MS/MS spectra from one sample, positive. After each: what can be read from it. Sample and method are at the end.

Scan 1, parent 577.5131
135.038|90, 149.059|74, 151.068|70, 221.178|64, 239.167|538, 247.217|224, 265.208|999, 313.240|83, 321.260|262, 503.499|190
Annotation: Best ion formula, uncertain: C37H69O4+. A better scan would help confirm this. Observed at 66.8 min.

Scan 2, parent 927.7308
351.199|135, 577.553|108 <C38H73O3+>, 580.592|39, 581.627|36, 599.511|932, 645.506|936 <C40H69O6+>, 649.600|48, 671.518|999, 672.501|37, 910.877|169
Annotation: Best ion formula, uncertain: C59H100NaO6+. Observed at 66.9 min.

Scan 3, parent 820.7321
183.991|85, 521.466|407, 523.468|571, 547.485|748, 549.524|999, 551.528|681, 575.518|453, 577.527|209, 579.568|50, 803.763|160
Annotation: Best ion formula, uncertain: C51H98NO6+. Observed at 67.0 min.

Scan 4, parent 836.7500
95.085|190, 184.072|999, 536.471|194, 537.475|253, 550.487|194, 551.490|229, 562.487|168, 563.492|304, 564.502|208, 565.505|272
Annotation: Fragments with one fitting formula: 95.085 C7H11+. Observed at 67.0 min.

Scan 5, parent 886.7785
575.534|87 <C38H71O3+>, 577.536|452, 587.518|927 <C35H71O6+>, 589.542|520, 601.529|618, 603.549|139 <C36H75O6+>, 613.554|101, 615.551|147 <C37H75O6+>, 851.774|137, 869.780|999 <C56H103NO5+•>
Annotation: Best ion formula, uncertain: C56H104NO6+. Observed at 67.1 min.

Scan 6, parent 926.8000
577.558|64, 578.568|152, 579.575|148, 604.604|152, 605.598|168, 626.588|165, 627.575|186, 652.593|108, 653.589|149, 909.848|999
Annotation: Best ion formula, uncertain: C59H106NO6+. The selected precursor is its M+2 isotope peak. Observed at 67.2 min.

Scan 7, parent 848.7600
549.506|999, 550.191|39, 551.503|28, 563.549|15, 575.533|137 <C38H71O3+>, 577.556|163, 578.550|31, 579.553|29, 603.550|416 <C36H75O6+>, 831.784|184
Annotation: Ion formula C53H102NO6+; adduct and structure open. Class: Glycerolipids. A better scan would help confirm this. Observed at 67.2 min.

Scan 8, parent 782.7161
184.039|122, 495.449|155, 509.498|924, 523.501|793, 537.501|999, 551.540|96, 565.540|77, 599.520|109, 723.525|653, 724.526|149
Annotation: Ion formula C48H96NO6+; adduct and structure open. A better scan would help confirm this. Observed at 67.3 min.

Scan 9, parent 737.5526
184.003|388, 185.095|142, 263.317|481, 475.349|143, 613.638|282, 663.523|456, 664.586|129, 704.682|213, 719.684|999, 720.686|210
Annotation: Best ion formula, uncertain: C42H78N2O6P+. A better scan would help confirm this. Much of the strong signal is not assigned to this ion. Observed at 67.3 min.

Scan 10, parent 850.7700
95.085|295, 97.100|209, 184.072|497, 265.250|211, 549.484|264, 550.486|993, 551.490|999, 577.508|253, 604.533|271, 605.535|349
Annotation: Fragments with one fitting formula: 97.100 C7H13+, 95.085 C7H11+. Observed at 67.3 min.

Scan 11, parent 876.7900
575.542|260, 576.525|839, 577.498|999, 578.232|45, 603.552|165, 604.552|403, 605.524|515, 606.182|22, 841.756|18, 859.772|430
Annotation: Ion formula C55H106NO6+; adduct and structure open. A better scan would help confirm this. Observed at 67.3 min.

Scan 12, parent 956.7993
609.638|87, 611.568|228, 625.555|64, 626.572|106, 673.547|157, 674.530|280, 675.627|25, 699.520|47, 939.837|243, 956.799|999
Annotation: Best ion formula, uncertain: C63H106NO5+. A better scan would help confirm this. Observed at 67.4 min.

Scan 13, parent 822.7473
495.484|28, 523.505|970 <C34H67O3+>, 524.203|34, 549.520|945 <C36H69O3+>, 550.204|40, 551.521|52, 577.541|999, 578.196|48, 605.589|14, 805.766|133
Annotation: Ion formula C51H100NO6+; adduct and structure open. Class: Glycerolipids. A better scan would help confirm this. Observed at 67.4 min.

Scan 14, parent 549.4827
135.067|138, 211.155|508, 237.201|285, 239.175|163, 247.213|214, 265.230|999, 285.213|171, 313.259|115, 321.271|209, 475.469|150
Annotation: Ion formula C35H65O4+; adduct and structure open. A better scan would help confirm this. Observed at 67.5 min.

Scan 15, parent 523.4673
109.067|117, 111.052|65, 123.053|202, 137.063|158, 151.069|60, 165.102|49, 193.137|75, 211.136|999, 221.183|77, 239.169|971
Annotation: Ion formula C33H63O4+; adduct and structure open. A better scan would help confirm this. Observed at 67.7 min.

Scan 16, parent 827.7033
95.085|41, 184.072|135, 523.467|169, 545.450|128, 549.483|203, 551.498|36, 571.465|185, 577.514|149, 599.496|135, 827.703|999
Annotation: Fragments with one fitting formula: 95.085 C7H11+. Observed at 67.7 min.

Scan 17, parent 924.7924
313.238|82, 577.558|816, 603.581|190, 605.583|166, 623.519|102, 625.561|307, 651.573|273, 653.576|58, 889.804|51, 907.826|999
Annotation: Ion formula C59H106NO6+; adduct and structure open. A better scan would help confirm this. Observed at 67.8 min.

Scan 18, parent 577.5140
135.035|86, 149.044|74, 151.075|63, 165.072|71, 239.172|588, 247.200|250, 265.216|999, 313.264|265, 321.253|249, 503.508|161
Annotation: Ion formula C37H69O4+; adduct and structure open. A better scan would help confirm this. Observed at 67.8 min.

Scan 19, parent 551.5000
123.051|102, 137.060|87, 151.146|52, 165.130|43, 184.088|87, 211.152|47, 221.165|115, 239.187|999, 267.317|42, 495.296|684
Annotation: Ion formula C35H67O4+; adduct and structure open. A better scan would help confirm this. Observed at 68.0 min.

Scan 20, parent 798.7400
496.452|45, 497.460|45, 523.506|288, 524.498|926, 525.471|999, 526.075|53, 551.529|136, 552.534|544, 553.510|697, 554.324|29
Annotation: Best ion formula, uncertain: C49H98NO6+. The selected precursor is its M+2 isotope peak. Observed at 68.0 min.

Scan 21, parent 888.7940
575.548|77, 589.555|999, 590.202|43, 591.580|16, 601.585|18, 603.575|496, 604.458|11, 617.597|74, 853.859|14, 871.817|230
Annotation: Best ion formula, uncertain: C56H106NO6+. A better scan would help confirm this. Observed at 68.2 min.

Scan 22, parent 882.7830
535.537|546, 536.576|22, 537.544|24, 599.520|21, 611.566|222, 623.536|82 <C42H71O3+>, 625.640|48, 637.605|23, 865.783|999 <C57H103NO4+•>, 866.508|27
Annotation: Best ion formula, uncertain: C57H104NO5+. A better scan would help confirm this. Observed at 68.2 min.

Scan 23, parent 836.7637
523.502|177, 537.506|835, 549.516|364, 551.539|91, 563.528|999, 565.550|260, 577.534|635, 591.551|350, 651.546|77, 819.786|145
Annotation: Best ion formula, uncertain: C52H102NO6+. A better scan would help confirm this. Observed at 68.2 min.

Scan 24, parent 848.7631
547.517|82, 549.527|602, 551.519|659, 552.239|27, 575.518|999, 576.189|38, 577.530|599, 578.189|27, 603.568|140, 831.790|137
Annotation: Ion formula C53H102NO6+; adduct and structure open. A better scan would help confirm this. Observed at 68.2 min.

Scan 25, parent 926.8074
315.259|29, 577.565|318 <C42H73+>, 603.571|135 <C43H73N+•>, 625.548|26, 627.576|378, 629.573|27, 653.591|221, 891.836|80, 909.823|999, 910.674|44
Annotation: Best ion formula, uncertain: C59H108NO6+. Observed at 68.2 min.

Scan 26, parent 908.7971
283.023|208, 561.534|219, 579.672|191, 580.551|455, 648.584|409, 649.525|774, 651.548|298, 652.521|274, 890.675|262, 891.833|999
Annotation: Best ion formula, uncertain: C59H106NO5+. A better scan would help confirm this. Observed at 68.4 min.

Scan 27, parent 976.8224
311.216|50, 627.662|46, 629.620|101 <C43H81O2+>, 631.623|999, 649.562|106, 651.674|38, 655.680|125, 675.579|101, 677.603|102 <C43H81O5+>, 959.867|538
Annotation: Best ion formula, uncertain: C63H110NO6+. A better scan would help confirm this. Observed at 68.4 min.

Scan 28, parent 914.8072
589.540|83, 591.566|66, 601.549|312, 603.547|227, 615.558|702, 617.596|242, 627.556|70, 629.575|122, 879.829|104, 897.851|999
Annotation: Best ion formula, uncertain: C58H108NO6+. Observed at 68.4 min.

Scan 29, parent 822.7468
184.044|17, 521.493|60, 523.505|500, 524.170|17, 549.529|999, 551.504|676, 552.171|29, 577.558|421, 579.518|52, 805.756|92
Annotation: Ion formula C51H100NO6+; adduct and structure open. A better scan would help confirm this. Observed at 68.5 min.

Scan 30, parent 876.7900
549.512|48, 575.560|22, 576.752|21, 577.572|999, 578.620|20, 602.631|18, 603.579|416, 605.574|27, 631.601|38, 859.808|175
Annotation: Best ion formula, uncertain: C55H104NO6+. The selected precursor is its M+2 isotope peak. Observed at 68.6 min.

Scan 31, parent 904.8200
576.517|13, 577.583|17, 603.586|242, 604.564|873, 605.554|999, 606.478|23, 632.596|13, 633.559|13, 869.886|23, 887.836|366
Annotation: Best ion formula, uncertain: C57H108NO6+. The selected precursor is its M+2 isotope peak. Observed at 68.6 min.

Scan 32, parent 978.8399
313.207|40, 603.568|75, 629.555|27, 631.601|392 <C45H77N+•>, 632.627|23, 651.556|320 <C43H73NO3+•>, 679.603|403, 943.845|47, 961.846|999, 962.499|42
Annotation: Best ion formula, uncertain: C63H112NO6+. Observed at 68.6 min.

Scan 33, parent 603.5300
135.054|62, 149.092|52, 163.120|38, 247.223|204, 265.215|999 <C17H29O2+>, 265.910|49, 321.277|253 <C21H37O2+>, 339.288|230 <C21H39O3+>, 529.536|199, 547.533|47
Annotation: Best ion formula, uncertain: C39H71O4+. Observed at 68.7 min.

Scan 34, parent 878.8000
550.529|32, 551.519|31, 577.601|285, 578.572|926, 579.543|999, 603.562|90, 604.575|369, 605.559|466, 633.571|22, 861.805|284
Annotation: Best ion formula, uncertain: C55H106NO6+. The selected precursor is its M+2 isotope peak. Observed at 68.7 min.

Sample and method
Species: Homo sapiens
Mass spectrometer: LTQ Orbitrap Velos
Preparation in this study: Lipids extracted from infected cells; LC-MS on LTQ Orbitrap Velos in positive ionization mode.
Sample: method: lipidomics, positive ionization, LTQ Orbitrap Velos; time: 48 h post-infection; strain: 2B4; material: cells; treatment: icSARS-CoV delta ORF6 mutant infection; dose: MOI 5
Title: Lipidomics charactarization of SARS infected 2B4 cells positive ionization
Keywords: proteomics
